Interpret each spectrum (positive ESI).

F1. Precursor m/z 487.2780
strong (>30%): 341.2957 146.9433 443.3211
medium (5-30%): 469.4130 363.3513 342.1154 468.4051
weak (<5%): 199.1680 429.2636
Ion formula probably C23H45NaO7P+. A better scan would help confirm this. Eluted at 9.1 min.

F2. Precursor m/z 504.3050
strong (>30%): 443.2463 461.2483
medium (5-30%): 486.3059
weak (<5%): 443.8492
Ion formula C23H48NNaO7P+; adduct and structure open. A better scan would help confirm this. Much of the strong signal is not assigned to this ion. Eluted at 9.3 min.

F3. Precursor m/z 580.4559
strong (>30%): 580.4563 [precursor] 265.1431 [C15H21O4+]
medium (5-30%): 321.2055 [C19H29O4+] 524.3934 [C30H54NO6+] 237.1483 [C14H21O3+] 221.1171 [C13H17O3+] 342.1906 [C17H28NO6+] 398.2528 [C21H36NO6+]
weak (<5%): 304.2839 [C17H38NO3+]
Ion formula probably C34H62NO6+. A better scan would help confirm this. Estimated probability 0.71. Eluted at 9.5 min.

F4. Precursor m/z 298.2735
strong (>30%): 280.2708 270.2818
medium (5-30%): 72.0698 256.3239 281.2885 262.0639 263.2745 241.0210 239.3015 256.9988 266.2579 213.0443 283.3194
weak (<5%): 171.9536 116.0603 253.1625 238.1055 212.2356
Ion formula probably C18H36NO2+. Eluted at 9.6 min.

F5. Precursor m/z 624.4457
strong (>30%): 431.3769 [C28H49NO2+•]
medium (5-30%): 607.4521 606.6078
weak (<5%): 265.2109
Ion formula probably C35H62NO8+. A better scan would help confirm this. Estimated probability 0.83. Eluted at 9.7 min.

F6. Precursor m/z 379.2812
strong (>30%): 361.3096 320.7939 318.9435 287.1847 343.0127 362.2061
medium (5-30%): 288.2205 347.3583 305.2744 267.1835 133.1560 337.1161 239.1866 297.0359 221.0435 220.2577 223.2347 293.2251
Ion formula C21H40NaO4+; adduct and structure open. This ion alone may not settle the call. Much of the strong signal is not assigned to this ion. Eluted at 9.8 min.

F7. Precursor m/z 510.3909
strong (>30%): 104.1067 [C5H14NO+] 510.3909 [precursor]
medium (5-30%): 184.0733 [C5H15NO4P+]
weak (<5%): 124.9997
Probably LPC O-18:0, C26H56NO6P, as [M+H]+. Estimated probability 0.76. Eluted at 9.9 min.

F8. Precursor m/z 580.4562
strong (>30%): 580.4565 [precursor] 265.1432 [C15H21O4+]
medium (5-30%): 237.1485 [C14H21O3+] 321.2057 [C19H29O4+] 524.3939 [C30H54NO6+] 304.2843 [C17H38NO3+]
weak (<5%): 221.1172 [C13H17O3+]
Ion formula probably C34H62NO6+. A better scan would help confirm this. Estimated probability 0.69. Eluted at 10.0 min.

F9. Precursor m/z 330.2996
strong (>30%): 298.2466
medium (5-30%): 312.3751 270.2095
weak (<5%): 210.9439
Ion formula probably C19H40NO3+. Much of the strong signal is not assigned to this ion. Eluted at 10.0 min.

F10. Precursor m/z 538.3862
strong (>30%): 198.0888 [C6H17NO4P+] 538.3856 [precursor]
medium (5-30%): 104.1067 [C5H14NO+] 341.3047 [C21H41O3+]
weak (<5%): 139.0154
Ion C27H57NO7P+, likely [M+H]+ of C27H56NO7P; structure open. Likely class: Glycerophospholipids. Estimated probability 0.87. Eluted at 10.5 min.
Possible structures (probability): CCCCCCCCCCCCCCCCOCC(COP(=O)([O-])OCCC[N+](C)(C)C)OC(C)=O as [M+H]+: 0.07 | CCCCCCCCCCCCCCCCOCC(COP(=O)(OC)OCC[N+](C)(C)C)OC(C)=O as [M]+: 0.04 | CCCCCCCCCCCCCCCCCC(=O)OCC(O)COP(=O)([O-])OCCC[N+](C)(C)C as [M+H]+: 0.04 | not listed: 0.85

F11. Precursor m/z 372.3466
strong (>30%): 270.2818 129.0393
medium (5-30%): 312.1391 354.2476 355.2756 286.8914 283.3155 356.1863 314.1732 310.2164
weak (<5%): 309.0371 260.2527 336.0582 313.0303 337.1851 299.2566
Ion formula probably C22H46NO3+. Eluted at 10.5 min.

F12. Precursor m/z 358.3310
strong (>30%): 298.3099 [C19H40NO+] 272.2668
medium (5-30%): 87.0493
weak (<5%): 284.2997 298.9615
Ion formula probably C21H44NO3+. Estimated probability 0.62. Eluted at 10.7 min.

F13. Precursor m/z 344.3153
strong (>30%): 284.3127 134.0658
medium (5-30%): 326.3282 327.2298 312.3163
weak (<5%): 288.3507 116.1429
Ion formula probably C20H42NO3+. Eluted at 10.9 min.

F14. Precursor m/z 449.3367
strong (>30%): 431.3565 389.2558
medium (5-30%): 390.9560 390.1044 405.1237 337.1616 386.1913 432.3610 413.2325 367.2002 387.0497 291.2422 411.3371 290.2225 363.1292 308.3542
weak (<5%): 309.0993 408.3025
Ion formula probably C26H45N2O4+. A better scan would help confirm this. Much of the strong signal is not assigned to this ion. Eluted at 11.0 min.

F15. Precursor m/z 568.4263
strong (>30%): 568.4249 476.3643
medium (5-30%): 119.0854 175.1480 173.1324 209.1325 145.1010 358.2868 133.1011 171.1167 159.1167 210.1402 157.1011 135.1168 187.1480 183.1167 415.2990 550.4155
Precursor loses H2O to 550.4155. Small ions: 173.1324 C13H17+, 171.1167 C13H15+, 159.1167 C12H15+, 157.1011 C12H13+, 145.1010 C11H13+, 135.1168 C10H15+, 133.1011 C10H13+, 119.0854 C9H11+. Candidate ion formulas, none certain: C36H59NO2P+ (100% of fragment height). Eluted at 11.1 min.

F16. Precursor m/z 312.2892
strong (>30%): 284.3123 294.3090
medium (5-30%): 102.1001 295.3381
Ion formula C19H38NO2+; adduct and structure open. A better scan would help confirm this. Much of the strong signal is not assigned to this ion. Eluted at 11.4 min.

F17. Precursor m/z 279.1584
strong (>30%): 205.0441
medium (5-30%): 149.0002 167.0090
Ion formula C16H23O4+; adduct and structure open. A better scan would help confirm this. Much of the strong signal is not assigned to this ion. Eluted at 11.4 min.

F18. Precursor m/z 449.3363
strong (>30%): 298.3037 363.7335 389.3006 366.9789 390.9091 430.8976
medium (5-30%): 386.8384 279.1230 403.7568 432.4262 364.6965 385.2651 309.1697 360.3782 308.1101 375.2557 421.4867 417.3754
Ion formula probably C26H45N2O4+. A better scan would help confirm this. Much of the strong signal is not assigned to this ion. Eluted at 11.4 min.

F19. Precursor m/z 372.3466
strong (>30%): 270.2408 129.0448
Ion formula probably C22H46NO3+. Eluted at 11.5 min.

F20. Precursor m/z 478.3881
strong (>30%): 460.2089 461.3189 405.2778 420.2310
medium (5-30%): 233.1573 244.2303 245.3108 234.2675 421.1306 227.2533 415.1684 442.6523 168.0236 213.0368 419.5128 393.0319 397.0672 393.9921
Ion formula probably C29H52NO4+. Much of the strong signal is not assigned to this ion. Eluted at 11.6 min.

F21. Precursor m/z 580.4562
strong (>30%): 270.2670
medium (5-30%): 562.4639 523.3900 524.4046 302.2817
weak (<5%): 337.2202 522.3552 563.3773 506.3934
Ion formula C34H62NO6+; adduct and structure open. A better scan would help confirm this. Much of the strong signal is not assigned to this ion. Eluted at 11.7 min.

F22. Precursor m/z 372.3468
strong (>30%): 372.3468 [precursor] 129.0910 [C7H13O2+]
medium (5-30%): 270.2791 [C17H36NO+]
Ion formula probably C22H46NO3+. A better scan would help confirm this. Estimated probability 0.75. Eluted at 11.9 min.

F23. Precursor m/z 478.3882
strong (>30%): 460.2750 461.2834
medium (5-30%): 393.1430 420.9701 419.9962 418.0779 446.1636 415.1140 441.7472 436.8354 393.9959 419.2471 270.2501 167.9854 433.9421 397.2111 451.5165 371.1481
Ion formula probably C29H52NO4+. A better scan would help confirm this. Much of the strong signal is not assigned to this ion. Eluted at 12.0 min.

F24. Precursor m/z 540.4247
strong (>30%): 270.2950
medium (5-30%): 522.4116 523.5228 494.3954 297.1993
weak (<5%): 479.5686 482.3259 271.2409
Ion formula probably C31H58NO6+. A better scan would help confirm this. Much of the strong signal is not assigned to this ion. Eluted at 12.3 min.

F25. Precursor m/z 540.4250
strong (>30%): 540.4261 [precursor] 270.2792 [C17H36NO+]
medium (5-30%): 297.1700 [C16H25O5+] 271.2826 197.0811 [C10H13O4+]
weak (<5%): 169.0862 288.2900
Ion formula probably C31H58NO6+. A better scan would help confirm this. Estimated probability 0.77. Eluted at 12.9 min.

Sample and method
Species: Homo sapiens
Material: plasma
Extract: modified Folch chloroform/methanol
Method: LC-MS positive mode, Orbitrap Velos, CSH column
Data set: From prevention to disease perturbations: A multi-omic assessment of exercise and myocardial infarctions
